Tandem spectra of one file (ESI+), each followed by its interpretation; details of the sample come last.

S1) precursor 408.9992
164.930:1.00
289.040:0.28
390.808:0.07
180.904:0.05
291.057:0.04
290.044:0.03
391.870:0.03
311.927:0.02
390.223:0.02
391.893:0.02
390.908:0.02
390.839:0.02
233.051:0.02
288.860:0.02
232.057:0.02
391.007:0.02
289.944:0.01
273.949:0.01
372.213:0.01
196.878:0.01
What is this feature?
Likely inorganic or metal-containing ion. Energy setting: 35.

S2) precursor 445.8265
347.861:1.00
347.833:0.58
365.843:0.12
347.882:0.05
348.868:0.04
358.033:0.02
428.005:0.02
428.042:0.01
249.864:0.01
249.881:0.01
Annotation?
Likely inorganic or metal-containing ion. Energy setting: 35.

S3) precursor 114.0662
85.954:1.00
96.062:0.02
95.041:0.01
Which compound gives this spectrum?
Tentative composition C4H8N3O+. Much of the strong signal is not assigned to this ion. Energy setting: 35.

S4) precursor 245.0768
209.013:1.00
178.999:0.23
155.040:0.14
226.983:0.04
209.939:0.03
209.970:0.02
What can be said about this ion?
Tentative composition C9H13N2O6+. Another ion of the same compound would help confirm this. Much of the strong signal is not assigned to this ion. Energy setting: 35.

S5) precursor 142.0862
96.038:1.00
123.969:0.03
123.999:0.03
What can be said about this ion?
Tentative composition C7H12NO2+. Much of the strong signal is not assigned to this ion. Energy setting: 35.

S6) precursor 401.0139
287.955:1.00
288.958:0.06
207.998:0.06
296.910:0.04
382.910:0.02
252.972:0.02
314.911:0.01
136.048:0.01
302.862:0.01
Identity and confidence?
Likely inorganic or metal-containing ion. Energy setting: 35.

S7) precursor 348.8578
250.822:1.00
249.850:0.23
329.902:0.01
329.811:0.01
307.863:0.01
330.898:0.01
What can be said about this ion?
Likely inorganic or metal-containing ion. Energy setting: 35.

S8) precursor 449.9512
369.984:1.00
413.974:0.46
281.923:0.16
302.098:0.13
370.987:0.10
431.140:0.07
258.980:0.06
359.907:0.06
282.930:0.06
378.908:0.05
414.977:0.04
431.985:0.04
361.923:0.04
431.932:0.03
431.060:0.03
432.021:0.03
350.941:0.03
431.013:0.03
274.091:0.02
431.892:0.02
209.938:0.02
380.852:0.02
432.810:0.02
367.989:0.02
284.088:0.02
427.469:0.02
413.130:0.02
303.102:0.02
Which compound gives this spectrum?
Likely inorganic or metal-containing ion. Energy setting: 35.
